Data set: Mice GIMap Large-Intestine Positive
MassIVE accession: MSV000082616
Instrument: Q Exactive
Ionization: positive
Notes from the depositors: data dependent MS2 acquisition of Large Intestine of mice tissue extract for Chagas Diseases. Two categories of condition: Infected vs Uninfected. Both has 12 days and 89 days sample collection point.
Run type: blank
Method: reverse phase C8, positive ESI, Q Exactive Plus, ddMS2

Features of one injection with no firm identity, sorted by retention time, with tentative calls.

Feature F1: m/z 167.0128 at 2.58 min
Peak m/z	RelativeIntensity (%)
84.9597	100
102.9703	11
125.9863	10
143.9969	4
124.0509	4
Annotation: Reads as inorganic or metal-containing ion. A better scan would help confirm this. Confidence 0.78.

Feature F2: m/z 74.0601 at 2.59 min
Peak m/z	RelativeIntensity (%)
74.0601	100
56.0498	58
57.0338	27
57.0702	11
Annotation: Tentatively Aminoacetone, CC(=O)CN (C3H7NO, [M+H]+). Confidence 0.52.
Chance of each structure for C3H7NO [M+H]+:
- 52% Aminoacetone, CC(=O)CN
- 48% not listed
Fragment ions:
- 56.0498 C3H6N+ (H2O lost)
- 57.0338 C3H5O+ (NH3 lost)
- 74.0601 C3H8NO+ precursor

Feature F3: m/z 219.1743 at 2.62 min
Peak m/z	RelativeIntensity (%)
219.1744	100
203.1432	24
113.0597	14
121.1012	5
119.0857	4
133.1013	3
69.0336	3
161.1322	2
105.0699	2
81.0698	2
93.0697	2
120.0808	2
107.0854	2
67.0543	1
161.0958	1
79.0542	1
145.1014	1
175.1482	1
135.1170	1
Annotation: Tentatively 3,5-Di-tert-butyl-4-hydroxybenzyl alcohol, CC(C)(C)c1cc(CO)cc(C(C)(C)C)c1O (C15H24O2, [M+H-H2O]+). Confidence 0.57.
Chance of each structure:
- 57% 3,5-Di-tert-butyl-4-hydroxybenzyl alcohol, CC(C)(C)c1cc(CO)cc(C(C)(C)C)c1O as [M+H-H2O]+
- 7% 3,5-Di-tert-butylbenzaldehyde, CC(C)(C)c1cc(C=O)cc(C(C)(C)C)c1 as [M+H]+
- 36% not listed
Fragment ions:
- 67.0543 C5H7+ (C10H16O lost)
- 69.0336 C4H5O+ (C11H18 lost)
- 79.0542 C6H7+ (C9H16O lost)
- 81.0698 C6H9+ (C9H14O lost)
- 93.0697 C7H9+ (C8H14O lost)
- 105.0699 C8H9+ (C7H14O lost)
- 107.0854 C8H11+ (C7H12O lost)
- 119.0857 C9H11+ (C6H12O lost)
- 121.1012 C9H13+ (C6H10O lost)
- 133.1013 C10H13+ (C5H10O lost)
- 135.1170 C10H15+ (C5H8O lost)
- 145.1014 C11H13+ (C4H10O lost)
- 161.0958 C11H13O+ (C4H10 lost)
- 161.1322 C12H17+ (C3H6O lost)
- 175.1482 C13H19+ (C2H4O lost)
- 203.1432 C14H19O+ (CH4 lost)
- 219.1744 C15H23O+ precursor

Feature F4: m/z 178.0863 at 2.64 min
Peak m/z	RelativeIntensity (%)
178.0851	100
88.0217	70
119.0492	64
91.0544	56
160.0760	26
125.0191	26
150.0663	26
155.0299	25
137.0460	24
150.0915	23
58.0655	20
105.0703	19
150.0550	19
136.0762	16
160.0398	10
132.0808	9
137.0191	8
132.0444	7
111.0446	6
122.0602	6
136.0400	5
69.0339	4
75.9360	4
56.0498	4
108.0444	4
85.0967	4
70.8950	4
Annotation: C10H12NO2+; most likely C10H11NO2 as [M+H]+. No structure assigned. Confidence 0.81.
Chance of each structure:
- 13% N-Acetyldopamine, CC(=O)NCCc1ccc(O)c(O)c1 as [M+H-H2O]+
- 4% N-[(E)-2-(2-hydroxyphenyl)ethenyl]acetamide, CC(=O)NC=Cc1ccccc1O as [M+H]+
- 3% 1-(3a,7a-dihydro-1-benzofuran-5-yl)-2-aminoethanone, NCC(=O)C1=CC2C=COC2C=C1 as [M+H]+
- 80% not listed
Fragment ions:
- 56.0498 C3H6N+ (C7H6O2 lost)
- 58.0655 C3H8N+ (C7H4O2 lost)
- 69.0339 C4H5O+ (C6H7NO lost)
- 91.0544 C7H7+ (C3H5NO2 lost)
- 105.0703 C8H9+ (C2H3NO2 lost)
- 108.0444 C6H6NO+ (C4H6O lost)
- 111.0446 C6H7O2+ (C4H5N lost)
- 119.0492 C8H7O+ (C2H5NO lost)
- 122.0602 C7H8NO+ (C3H4O lost)
- 132.0444 C8H6NO+ (C2H6O lost)
- 132.0808 C9H10N+ (CH2O2 lost)
- 136.0400 C7H6NO2+ (C3H6 lost)
- 136.0762 C8H10NO+ (C2H2O lost)
- 150.0550 C8H8NO2+ (C2H4 lost)
- 150.0915 C9H12NO+ (CO lost)
- 160.0760 C10H10NO+ (H2O lost)
- 178.0851 C10H12NO2+ precursor

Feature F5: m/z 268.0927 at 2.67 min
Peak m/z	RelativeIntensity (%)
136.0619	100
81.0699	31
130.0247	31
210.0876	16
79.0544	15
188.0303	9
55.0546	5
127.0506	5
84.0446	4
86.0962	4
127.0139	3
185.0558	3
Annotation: Small ions: 136.0619 C5H6N5+, 81.0699 C6H9+, 79.0544 C6H7+, 55.0546 C4H7+. Possible markers: 136.0619 (protonated adenine).

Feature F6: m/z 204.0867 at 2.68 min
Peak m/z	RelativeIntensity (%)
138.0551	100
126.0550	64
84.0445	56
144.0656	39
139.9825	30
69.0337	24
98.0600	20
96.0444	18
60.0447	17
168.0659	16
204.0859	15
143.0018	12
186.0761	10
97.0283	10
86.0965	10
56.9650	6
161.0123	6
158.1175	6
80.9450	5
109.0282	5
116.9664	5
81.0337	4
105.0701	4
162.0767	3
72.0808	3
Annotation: [M+H-H2O]+ of C8H15NO6; probably N-acetylglucosamine, CC(=O)NC1C(O)OC(CO)C(O)C1O or a near isomer. Class: Organooxygen compounds. Confidence 0.75.
Chance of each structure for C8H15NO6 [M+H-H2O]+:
- 32% N-acetylglucosamine, CC(=O)NC1C(O)OC(CO)C(O)C1O
- 5% N-Acetyl-D-Mannosamine, CC(=O)NC(C=O)C(O)C(O)C(O)CO
- 63% not listed
Fragment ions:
- 60.0447 C2H6NO+ (C6H8O4 lost)
- 69.0337 C4H5O+ (C4H9NO4 lost)
- 81.0337 C5H5O+ (C3H9NO4 lost)
- 84.0445 C4H6NO+ (C4H8O4 lost)
- 86.0965 C5H12N+ (C3H2O5 lost)
- 96.0444 C5H6NO+ (C3H8O4 lost)
- 97.0283 C5H5O2+ (C3H9NO3 lost)
- 98.0600 C5H8NO+ (C3H6O4 lost)
- 109.0282 C6H5O2+ (C2H9NO3 lost)
- 126.0550 C6H8NO2+ (C2H6O3 lost)
- 138.0551 C7H8NO2+ (CH6O3 lost)
- 144.0656 C6H10NO3+ (C2H4O2 lost)
- 168.0659 C8H10NO3+ (2 H2O lost)
- 186.0761 C8H12NO4+ (H2O lost)
- 204.0859 C8H14NO5+ precursor

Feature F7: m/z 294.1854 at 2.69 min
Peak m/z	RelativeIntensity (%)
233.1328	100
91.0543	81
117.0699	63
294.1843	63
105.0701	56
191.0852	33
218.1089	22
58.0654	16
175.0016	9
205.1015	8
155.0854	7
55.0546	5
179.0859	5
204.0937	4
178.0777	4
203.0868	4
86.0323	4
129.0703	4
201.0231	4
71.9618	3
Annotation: Likely Amitriptylinoxide, C[N+](C)([O-])CCC=C1c2ccccc2CCc2ccccc21 (C20H23NO, [M+H]+). Class: Dibenzocycloheptenes. Confidence 0.81.
Chance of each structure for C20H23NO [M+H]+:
- 81% Amitriptylinoxide, C[N+](C)([O-])CCC=C1c2ccccc2CCc2ccccc21
- 19% not listed
Fragment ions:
- 55.0546 C4H7+
- 58.0654 C3H8N+ dimethyliminium
- 91.0543 C7H7+ benzyl/tropylium
- 105.0701 C8H9+ (C12H15NO lost)
- 117.0699 C9H9+ (C11H15NO lost)
- 155.0854 C12H11+ (C8H13NO lost)
- 179.0859 C14H11+ (C6H13NO lost)
- 191.0852 C15H11+ (C5H13NO lost)
- 205.1015 C16H13+ (C4H11NO lost)
- 218.1089 C17H14+•
- 233.1328 C18H17+ (C2H7NO lost)
- 294.1843 C20H24NO+ precursor

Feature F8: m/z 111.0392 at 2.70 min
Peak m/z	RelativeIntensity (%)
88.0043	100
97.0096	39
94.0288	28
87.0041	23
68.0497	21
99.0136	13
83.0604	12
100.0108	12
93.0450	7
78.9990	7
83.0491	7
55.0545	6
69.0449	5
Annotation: Unknown.

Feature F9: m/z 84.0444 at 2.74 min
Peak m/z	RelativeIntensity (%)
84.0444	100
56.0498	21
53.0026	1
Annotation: C4H6NO+; most likely C4H5NO as [M+H]+. No structure assigned. Confidence 0.80.
Fragment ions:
- 56.0498 C3H6N+ (CO lost)
- 84.0444 C4H6NO+ precursor

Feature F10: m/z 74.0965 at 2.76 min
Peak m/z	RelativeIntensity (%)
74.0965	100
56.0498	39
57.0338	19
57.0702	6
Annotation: Ion formula probably C4H12N+.

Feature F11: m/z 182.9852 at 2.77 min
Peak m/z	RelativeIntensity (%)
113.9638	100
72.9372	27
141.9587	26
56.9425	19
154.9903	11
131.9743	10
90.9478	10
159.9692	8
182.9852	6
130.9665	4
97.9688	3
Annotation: Reads as inorganic or metal-containing ion. Confidence 0.80.

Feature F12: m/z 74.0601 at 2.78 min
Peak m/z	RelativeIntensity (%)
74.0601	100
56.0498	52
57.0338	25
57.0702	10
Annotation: Composition C3H8NO+; not identified further. May be an in-source fragment. Confidence 1.00.
Fragment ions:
- 56.0498 C3H6N+ (H2O lost)
- 57.0338 C3H5O+ (NH3 lost)
- 74.0601 C3H8NO+ precursor

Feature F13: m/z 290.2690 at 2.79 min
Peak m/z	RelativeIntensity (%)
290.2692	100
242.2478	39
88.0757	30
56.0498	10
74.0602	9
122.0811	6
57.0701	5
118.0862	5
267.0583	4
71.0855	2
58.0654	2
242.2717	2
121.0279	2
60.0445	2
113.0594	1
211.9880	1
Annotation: C16H36NO3+; most likely C16H35NO3 as [M+H]+. No structure assigned. Class: Organonitrogen compounds. Confidence 0.87.
Chance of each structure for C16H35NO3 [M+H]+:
- 49% N,N-bis(2-hydroxyethyl)dodecan-1-amine oxide, CCCCCCCCCCCC[N+]([O-])(CCO)CCO
- 51% not listed
Fragment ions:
- 56.0498 C3H6N+
- 57.0701 C4H9+
- 58.0654 C3H8N+
- 60.0445 C2H6NO+
- 71.0855 C5H11+
- 74.0602 C3H8NO+
- 88.0757 C4H10NO+
- 118.0862 C5H12NO2+ (C11H24O lost)
- 122.0811 C4H12NO3+ (C12H24 lost)
- 242.2478 C15H32NO+ (CH4O2 lost)
- 290.2692 C16H36NO3+ precursor

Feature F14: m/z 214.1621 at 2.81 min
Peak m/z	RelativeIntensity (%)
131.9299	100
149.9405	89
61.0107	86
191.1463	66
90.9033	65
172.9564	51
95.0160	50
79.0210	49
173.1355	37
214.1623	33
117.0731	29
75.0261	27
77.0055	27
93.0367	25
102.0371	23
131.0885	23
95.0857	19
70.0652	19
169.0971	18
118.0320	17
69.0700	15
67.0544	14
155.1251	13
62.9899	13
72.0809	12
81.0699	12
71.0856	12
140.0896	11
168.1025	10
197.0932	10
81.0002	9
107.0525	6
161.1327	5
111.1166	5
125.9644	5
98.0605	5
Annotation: Small ions: 95.0857 C7H11+, 81.0699 C6H9+, 72.0809 C4H10N+, 71.0856 C5H11+, 70.0652 C4H8N+, 69.0700 C5H9+, 67.0544 C5H7+. Possible markers: 70.0652 (proline immonium).

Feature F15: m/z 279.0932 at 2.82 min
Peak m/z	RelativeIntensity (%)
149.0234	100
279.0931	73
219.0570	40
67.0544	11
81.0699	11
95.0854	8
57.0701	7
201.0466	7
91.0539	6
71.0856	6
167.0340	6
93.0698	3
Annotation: Ion formula probably C18H16OP+. Much of the strong signal is not assigned to this ion.
